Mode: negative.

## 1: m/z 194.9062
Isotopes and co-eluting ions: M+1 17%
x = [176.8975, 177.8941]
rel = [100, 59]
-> Likely inorganic or metal-containing ion. Estimated probability 0.80. Retention time: 0.1 min.

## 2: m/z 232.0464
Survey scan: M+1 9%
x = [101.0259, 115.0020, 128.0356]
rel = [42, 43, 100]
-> Ion formula probably C8H10NO7-. Another ion of the same compound would help confirm this. Estimated probability 0.85. Retention time: 0.4 min.
Annotated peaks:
128.0356: C5H6NO3-

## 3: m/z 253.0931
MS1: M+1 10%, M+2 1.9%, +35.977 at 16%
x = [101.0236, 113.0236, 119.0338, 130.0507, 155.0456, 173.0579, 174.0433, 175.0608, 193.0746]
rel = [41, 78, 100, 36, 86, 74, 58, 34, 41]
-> Composition C9H17O8-; not identified further. This scan alone may not settle the call. Some main peaks are unassigned, so the spectrum may be mixed. Retention time: 0.4 min.

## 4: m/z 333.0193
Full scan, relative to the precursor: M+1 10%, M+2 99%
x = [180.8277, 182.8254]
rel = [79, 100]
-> Likely inorganic or metal-containing ion. This scan alone may not settle the call. Estimated probability 0.78. Retention time: 0.4 min.

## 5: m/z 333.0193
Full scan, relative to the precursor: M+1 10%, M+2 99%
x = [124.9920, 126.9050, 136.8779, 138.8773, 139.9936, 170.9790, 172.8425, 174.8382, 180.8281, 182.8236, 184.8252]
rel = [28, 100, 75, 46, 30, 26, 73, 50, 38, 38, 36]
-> Likely inorganic or metal-containing ion. This scan alone may not settle the call. Estimated probability 0.78. Retention time: 0.5 min.

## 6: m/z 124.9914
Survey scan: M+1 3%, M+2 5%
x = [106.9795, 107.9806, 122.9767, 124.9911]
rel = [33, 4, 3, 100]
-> Composition C2H5O4S-; not identified further. This scan alone may not settle the call. Retention time: 0.5 min.

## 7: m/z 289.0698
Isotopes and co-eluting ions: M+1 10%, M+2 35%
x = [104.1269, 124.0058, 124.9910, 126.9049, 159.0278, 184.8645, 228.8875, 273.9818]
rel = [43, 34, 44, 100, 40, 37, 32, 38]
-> Composition C9H18ClO8-; not identified further. Another ion of the same compound would help confirm this. Some main peaks are unassigned, so the spectrum may be mixed. Retention time: 0.5 min.

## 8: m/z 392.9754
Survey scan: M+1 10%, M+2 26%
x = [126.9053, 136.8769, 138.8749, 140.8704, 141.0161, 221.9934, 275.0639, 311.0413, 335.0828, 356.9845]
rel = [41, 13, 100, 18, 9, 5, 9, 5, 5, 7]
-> Likely inorganic or metal-containing ion. Estimated probability 0.80. Retention time: 0.5 min.

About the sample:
Sample origin: Asparagopsis taxiformis
Instrument: Bruker timsTOF
Study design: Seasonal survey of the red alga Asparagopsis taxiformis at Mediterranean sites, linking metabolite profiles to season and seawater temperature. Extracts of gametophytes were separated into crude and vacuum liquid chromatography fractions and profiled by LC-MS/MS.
Extract: crude extract
Material: gametophyte thalli
Sampling year: 2022
Time: Fall
Study: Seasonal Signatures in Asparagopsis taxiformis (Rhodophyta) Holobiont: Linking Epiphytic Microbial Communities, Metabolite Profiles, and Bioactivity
